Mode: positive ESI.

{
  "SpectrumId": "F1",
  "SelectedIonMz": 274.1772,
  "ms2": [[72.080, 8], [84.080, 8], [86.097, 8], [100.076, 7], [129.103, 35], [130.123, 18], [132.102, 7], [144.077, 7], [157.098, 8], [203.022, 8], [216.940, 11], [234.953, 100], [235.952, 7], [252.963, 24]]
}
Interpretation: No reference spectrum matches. No formula scored well. Fragments with one fitting formula: 86.097 C5H12N+. Retention 55 s.

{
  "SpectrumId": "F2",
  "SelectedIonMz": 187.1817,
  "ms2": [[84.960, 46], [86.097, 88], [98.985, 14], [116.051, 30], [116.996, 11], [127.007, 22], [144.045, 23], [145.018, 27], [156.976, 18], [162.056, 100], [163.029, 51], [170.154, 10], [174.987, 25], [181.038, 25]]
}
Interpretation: Tentative composition C10H23N2O+. A better scan would help confirm this. Some main peaks are unassigned, so the spectrum may be mixed. Retention 69 s.

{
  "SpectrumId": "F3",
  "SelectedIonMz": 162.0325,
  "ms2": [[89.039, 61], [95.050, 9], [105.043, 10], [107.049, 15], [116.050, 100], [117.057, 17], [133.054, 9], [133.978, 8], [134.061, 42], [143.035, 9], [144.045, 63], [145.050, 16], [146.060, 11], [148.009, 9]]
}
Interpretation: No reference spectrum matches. No formula scored well. Fragments with one fitting formula: 89.039 C7H5+. Retention 84 s.

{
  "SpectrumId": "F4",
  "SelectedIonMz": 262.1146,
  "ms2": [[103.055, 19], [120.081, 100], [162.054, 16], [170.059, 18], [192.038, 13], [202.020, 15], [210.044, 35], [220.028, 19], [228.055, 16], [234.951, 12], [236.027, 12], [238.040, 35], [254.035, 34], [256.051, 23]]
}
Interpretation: Reads as calcium adduct ion (CaC10H24NO2S+). Confidence 0.53. Retention 104 s.

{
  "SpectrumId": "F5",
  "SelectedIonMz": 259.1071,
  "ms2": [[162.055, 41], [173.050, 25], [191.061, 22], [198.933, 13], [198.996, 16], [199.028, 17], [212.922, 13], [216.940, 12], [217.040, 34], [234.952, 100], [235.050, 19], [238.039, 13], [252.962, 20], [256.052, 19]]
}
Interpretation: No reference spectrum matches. No formula scored well. Retention 106 s.

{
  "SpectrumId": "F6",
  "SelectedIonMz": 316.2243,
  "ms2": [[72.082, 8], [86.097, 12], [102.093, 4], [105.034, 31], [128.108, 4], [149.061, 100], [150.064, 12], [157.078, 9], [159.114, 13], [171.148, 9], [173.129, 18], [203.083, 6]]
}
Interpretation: Tentative composition C15H30N3O4+. Confidence 0.60. Retention 127 s.
Peak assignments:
  m/z 173.129 C8H17N2O2+
  m/z 159.114 C7H15N2O2+
  m/z 157.078 C10H9N2+
  m/z 149.061 C9H9O2+
  m/z 128.108 C7H14NO+
  m/z 105.034 C7H5O+
  m/z 102.093 C5H12NO+
  m/z 86.097 C5H12N+
  m/z 72.082 C4H10N+
Chance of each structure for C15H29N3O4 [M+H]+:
  0.37 CC(C)C(N)C(=O)NC(C(=O)NC(C(=O)O)C(C)C)C(C)C
  0.63 something else

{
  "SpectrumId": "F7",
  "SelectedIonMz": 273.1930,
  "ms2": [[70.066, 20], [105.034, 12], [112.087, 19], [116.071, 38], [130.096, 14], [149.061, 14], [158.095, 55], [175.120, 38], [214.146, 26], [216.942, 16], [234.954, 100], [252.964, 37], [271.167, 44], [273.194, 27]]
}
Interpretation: Ion C12H25N4O3+, likely [M+H]+ of C12H24N4O3; structure open. Retention 139 s.

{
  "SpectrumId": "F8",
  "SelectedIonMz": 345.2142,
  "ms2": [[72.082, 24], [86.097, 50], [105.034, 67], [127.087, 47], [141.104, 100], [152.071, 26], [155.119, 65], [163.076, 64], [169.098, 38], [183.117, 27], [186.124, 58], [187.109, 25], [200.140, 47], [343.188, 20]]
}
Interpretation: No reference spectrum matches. Ranked ion formulas (unconfirmed): C15H29N4O5+ 0.22. Fragments with one fitting formula: 155.119 C8H15N2O+, 141.104 C7H13N2O+, 86.097 C5H12N+, 72.082 C4H10N+. Commonly read as 86.097 (leucine or isoleucine immonium), though other structures fit. Retention 142 s.

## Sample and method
Organism: Homo sapiens
Instrument: impact
This injection: clinical group: healthy; extract: methanol-water (1:1); method: C18 reverse phase, positive ESI, Bruker Maxis Impact; material: feces
Data set: SEED Grants - - Fecal
